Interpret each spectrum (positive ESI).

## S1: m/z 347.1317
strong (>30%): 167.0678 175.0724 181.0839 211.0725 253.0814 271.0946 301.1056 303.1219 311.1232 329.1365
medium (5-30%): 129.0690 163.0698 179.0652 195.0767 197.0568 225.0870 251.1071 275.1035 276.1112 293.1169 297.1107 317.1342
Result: Tentative composition C15H23O9+. A better scan would help confirm this. Much of the strong signal is not assigned to this ion. RT 147 s.

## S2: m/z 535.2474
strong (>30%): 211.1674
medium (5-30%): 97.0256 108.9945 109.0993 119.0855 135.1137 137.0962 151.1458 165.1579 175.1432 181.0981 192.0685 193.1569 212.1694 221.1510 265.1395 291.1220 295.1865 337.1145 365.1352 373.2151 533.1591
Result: Tentative composition C28H39O10+. A better scan would help confirm this. RT 170 s.
Peaks:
- 109.0993 C8H13+
- 119.0855 C9H11+
- 137.0962 C9H13O+
- 151.1458 C11H19+
- 181.0981 C14H13+
- 193.1569 C13H21O+
- 211.1674 C13H23O2+
- 221.1510 C14H21O2+
- 265.1395 C15H21O4+
- 291.1220 C16H19O5+
- 295.1865 C17H27O4+
- 337.1145 C13H21O10+
- 373.2151 C26H29O2+

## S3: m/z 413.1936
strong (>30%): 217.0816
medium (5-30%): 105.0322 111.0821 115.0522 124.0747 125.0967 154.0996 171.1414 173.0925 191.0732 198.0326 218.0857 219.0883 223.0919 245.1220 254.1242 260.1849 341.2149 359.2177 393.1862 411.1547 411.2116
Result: Tentative composition C22H30NaO6+. RT 233 s.
Peaks:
- 125.0967 C8H13O+
- 173.0925 C10H14NaO+
- 217.0816 C11H14NaO3+
- 223.0919 C10H16NaO4+

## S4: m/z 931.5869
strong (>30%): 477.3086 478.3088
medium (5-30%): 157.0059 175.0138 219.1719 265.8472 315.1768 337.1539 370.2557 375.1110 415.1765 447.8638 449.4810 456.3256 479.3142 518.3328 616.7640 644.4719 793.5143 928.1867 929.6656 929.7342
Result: [M+NH4]+ of C51H79NO13; best candidate, uncertain: Rapamycin, COC1CC2CCC(C)C(O)(O2)C(=O)C(=O)N2CCCCC2C(=O)OC(C(C)CC2CCC(O)C(OC)C2)CC(=O)C(C)C=C(C)C(O)C(OC)C(=O)C(C)CC(C)C=CC=CC=C1C. RT 533 s.
Structure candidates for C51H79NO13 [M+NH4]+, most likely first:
- 0.56 Rapamycin, COC1CC2CCC(C)C(O)(O2)C(=O)C(=O)N2CCCCC2C(=O)OC(C(C)CC2CCC(O)C(OC)C2)CC(=O)C(C)C=C(C)C(O)C(OC)C(=O)C(C)CC(C)C=CC=CC=C1C
- 0.44 something else
Peaks:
- 219.1719 C15H23O+
- 370.2557 C20H36NO5+
- 449.4810 C30H61N2+
- 518.3328 C26H48NO9+
- 644.4719 C35H66NO9+

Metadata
Species: Homo sapiens
MS platform: maXis
Material: skin swab
Dataset: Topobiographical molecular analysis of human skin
